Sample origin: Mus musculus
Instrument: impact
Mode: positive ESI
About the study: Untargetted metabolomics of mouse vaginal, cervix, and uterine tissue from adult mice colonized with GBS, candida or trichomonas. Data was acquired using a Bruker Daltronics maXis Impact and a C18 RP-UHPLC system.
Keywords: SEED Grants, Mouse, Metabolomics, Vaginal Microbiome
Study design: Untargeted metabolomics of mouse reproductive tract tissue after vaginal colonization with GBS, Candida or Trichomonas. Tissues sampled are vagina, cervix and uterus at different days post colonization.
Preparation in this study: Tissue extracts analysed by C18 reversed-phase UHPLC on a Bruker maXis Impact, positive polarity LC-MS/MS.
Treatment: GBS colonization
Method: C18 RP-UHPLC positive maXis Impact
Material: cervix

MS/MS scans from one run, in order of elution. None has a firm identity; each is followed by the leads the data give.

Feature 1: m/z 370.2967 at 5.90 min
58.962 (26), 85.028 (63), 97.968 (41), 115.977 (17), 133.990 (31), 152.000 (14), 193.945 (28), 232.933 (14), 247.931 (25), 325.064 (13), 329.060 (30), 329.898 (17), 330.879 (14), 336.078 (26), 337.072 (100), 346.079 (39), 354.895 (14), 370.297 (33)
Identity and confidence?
Ion formula C21H40NO4+; adduct and structure open. Much of the strong signal is not assigned to this ion.

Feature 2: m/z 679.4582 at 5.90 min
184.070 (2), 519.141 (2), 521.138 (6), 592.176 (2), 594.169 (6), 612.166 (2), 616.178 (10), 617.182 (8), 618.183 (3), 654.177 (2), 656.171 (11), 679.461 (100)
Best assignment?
Best ion formula, uncertain: C33H68NaO12+. Another ion of the same compound would help confirm this.

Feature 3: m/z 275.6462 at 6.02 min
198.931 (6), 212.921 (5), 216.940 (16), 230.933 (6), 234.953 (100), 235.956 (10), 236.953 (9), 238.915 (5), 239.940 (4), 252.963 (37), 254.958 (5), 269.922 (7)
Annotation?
Likely inorganic or metal-containing ion. Confidence 0.80.

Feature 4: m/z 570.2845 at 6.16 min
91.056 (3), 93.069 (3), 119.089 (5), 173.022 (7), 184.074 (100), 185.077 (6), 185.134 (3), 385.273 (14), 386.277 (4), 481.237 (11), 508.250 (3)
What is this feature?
A weak lead: LPS 22:6, C28H44NO9P, [M+H]+. Confidence 0.61.
Peak formulas, by exact mass: 173.022: C3H10O6P+; 184.074: C5H15NO4P+; 481.237: C25H38O7P+

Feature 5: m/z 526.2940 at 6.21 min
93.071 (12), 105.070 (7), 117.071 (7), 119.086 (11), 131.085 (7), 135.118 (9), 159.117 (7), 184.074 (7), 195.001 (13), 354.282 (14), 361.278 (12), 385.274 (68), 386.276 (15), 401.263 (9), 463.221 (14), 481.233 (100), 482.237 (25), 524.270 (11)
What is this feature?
Best ion formula, uncertain: C27H45NO7P+.

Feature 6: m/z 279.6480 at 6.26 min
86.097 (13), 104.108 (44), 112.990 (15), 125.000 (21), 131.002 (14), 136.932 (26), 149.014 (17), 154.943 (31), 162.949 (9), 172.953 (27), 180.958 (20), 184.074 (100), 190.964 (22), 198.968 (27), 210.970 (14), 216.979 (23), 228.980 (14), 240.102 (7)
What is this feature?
Unknown.

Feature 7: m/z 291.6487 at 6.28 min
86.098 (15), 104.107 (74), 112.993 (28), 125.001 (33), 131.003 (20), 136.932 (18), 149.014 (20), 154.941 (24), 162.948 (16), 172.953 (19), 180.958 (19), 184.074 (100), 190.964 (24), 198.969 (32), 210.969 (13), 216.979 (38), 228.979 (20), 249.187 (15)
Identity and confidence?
By mass alone: 86.098 C5H12N+.

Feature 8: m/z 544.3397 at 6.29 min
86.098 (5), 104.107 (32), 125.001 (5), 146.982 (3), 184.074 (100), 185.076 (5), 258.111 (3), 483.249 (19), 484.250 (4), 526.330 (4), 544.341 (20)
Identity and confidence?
Likely the lipid LPC 20:4 (C28H50NO7P, [M+H]+). Confidence 0.73.
Peak formulas, by exact mass: 86.098: C5H12N+; 104.107: C5H14NO+; 125.001: C2H6O4P+; 184.074: C5H15NO4P+; 526.330: C28H49NO6P+; 544.341: precursor

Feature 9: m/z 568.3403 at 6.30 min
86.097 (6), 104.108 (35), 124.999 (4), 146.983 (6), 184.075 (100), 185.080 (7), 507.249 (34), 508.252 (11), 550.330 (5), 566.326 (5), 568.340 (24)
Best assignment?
Likely the lipid LPC 22:6 (C30H50NO7P, [M+H]+). Confidence 0.81.
Peak formulas, by exact mass: 86.097: C5H12N+; 104.108: C5H14NO+; 184.075: C5H15NO4P+; 550.330: C30H49NO6P+; 568.340: precursor

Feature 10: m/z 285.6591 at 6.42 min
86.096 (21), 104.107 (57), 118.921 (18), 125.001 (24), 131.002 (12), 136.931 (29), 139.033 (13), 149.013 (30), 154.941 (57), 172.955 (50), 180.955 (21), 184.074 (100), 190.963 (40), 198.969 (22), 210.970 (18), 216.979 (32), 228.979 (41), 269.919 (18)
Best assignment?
Likely inorganic or metal-containing ion. This scan alone may not settle the call. Confidence 0.71.

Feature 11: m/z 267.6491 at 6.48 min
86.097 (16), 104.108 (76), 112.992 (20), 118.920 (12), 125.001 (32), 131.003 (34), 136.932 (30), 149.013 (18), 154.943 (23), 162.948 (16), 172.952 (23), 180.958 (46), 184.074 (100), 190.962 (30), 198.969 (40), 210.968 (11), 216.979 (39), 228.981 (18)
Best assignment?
No annotation.

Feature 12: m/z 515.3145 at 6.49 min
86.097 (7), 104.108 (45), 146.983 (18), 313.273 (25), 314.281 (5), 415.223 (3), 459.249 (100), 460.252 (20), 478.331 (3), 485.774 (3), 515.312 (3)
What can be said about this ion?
By mass alone: 104.108 C5H14NO+, 86.097 C5H12N+. Often a marker: 104.108 (choline); isomers are possible.

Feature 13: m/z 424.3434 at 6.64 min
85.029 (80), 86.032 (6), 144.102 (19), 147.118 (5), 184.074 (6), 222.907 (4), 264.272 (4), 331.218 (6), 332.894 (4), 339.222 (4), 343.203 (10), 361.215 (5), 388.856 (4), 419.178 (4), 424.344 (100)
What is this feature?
Ion formula C25H46NO4+; adduct and structure open. This scan alone may not settle the call. Confidence 0.97.
Peak formulas, by exact mass: 85.029: C4H5O2+; 144.102: C7H14NO2+; 147.118: C11H15+; 424.344: precursor

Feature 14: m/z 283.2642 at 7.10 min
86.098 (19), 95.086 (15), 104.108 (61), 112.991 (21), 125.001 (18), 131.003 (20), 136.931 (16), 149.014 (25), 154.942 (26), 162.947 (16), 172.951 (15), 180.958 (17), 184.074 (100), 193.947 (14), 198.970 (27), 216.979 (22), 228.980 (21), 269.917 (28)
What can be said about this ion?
By mass alone: 95.086 C7H11+.

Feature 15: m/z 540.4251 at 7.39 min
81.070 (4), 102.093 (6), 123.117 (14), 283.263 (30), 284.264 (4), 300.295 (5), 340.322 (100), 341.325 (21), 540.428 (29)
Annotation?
C31H58NO6+; most likely C31H57NO6 as [M+H]+. No structure assigned. Class: Fatty Acyls. Confidence 0.81.
Candidates for C31H57NO6 [M+H]+, with the chance of each: 0.23 CCCCCCCCCCCCCCCC(=O)OCCN1C(C)(C)CC(OC(=O)CCC(=O)O)CC1(C)C (in silico); 0.77 other
Peak formulas, by exact mass: 123.117: C9H15+; 283.263: C18H35O2+; 340.322: C21H42NO2+; 540.428: precursor

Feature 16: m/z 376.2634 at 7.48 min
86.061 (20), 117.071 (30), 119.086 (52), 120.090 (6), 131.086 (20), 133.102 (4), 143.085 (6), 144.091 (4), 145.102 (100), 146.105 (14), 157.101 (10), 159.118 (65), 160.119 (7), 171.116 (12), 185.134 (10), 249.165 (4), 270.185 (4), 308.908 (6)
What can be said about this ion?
Best ion formula, uncertain: C26H34NO+. Confidence 0.58.
Peak formulas, by exact mass: 86.061: C4H8NO+; 117.071: C9H9+; 119.086: C9H11+; 131.086: C10H11+; 133.102: C10H13+; 145.102: C11H13+; 157.101: C12H13+; 159.118: C12H15+; 185.134: C14H17+; 249.165: C19H21+

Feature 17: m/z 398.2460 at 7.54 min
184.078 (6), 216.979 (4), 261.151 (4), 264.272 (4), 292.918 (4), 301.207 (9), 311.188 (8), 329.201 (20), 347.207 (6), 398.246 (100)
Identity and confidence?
Ion formula C26H33NNaO+; adduct and structure open. Another ion of the same compound would help confirm this.

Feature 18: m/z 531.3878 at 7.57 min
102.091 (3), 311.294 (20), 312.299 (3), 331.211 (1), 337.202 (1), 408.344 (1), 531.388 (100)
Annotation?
C27H56NaO8+; most likely C27H56O8 as [M+Na]+. No structure assigned. Another ion of the same compound would help confirm this. Confidence 0.71.
Peak formulas, by exact mass: 311.294: C20H39O2+; 331.211: C15H32NaO6+; 531.388: precursor

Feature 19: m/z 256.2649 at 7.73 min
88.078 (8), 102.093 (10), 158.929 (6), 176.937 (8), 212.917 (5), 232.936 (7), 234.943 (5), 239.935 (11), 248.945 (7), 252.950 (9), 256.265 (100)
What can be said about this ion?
Ion formula C16H34NO+; adduct and structure open. This scan alone may not settle the call.

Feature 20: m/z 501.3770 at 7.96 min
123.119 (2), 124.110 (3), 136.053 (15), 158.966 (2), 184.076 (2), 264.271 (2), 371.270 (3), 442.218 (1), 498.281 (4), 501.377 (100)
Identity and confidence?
Best ion formula, uncertain: C26H54NaO7+. Another ion of the same compound would help confirm this.

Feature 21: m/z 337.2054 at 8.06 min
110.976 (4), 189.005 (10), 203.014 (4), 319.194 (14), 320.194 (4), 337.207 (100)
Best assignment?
Best ion formula, uncertain: C19H30ClN2O+. This scan alone may not settle the call.

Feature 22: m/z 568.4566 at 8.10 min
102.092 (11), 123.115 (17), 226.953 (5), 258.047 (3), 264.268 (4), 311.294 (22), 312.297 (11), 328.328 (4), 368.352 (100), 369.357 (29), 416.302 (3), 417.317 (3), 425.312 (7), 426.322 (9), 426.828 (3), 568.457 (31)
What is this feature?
C33H62NO6+; most likely C33H61NO6 as [M+H]+. No structure assigned. This scan alone may not settle the call. Confidence 0.82.
Candidates for C33H61NO6 [M+H]+, with the chance of each: 0.18 CCCCCCCCCCCCCCCCCC(=O)OCCN1C(C)(C)CC(OC(=O)CCC(=O)O)CC1(C)C (in silico); 0.82 other
Peak formulas, by exact mass: 102.092: C5H12NO+; 368.352: C23H46NO2+; 426.322: C24H44NO5+; 568.457: precursor

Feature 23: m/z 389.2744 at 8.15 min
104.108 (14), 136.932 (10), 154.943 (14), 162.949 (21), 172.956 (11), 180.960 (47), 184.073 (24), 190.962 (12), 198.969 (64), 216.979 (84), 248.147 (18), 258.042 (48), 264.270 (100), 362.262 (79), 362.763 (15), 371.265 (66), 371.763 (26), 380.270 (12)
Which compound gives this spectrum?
Mass differences fit H2O to 371.265. By mass alone: 104.108 C5H14NO+.

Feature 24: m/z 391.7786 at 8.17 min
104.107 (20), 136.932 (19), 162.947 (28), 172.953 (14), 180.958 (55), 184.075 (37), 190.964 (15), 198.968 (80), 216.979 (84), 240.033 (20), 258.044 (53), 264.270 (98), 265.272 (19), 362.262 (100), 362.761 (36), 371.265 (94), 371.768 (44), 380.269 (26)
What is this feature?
By mass alone: 104.107 C5H14NO+. Often a marker: 104.107 (choline); isomers are possible.

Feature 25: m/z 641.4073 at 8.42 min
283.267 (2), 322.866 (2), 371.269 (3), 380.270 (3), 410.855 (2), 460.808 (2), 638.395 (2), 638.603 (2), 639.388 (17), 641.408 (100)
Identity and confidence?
Best ion formula, uncertain: C36H58NaO8+. This scan alone may not settle the call.
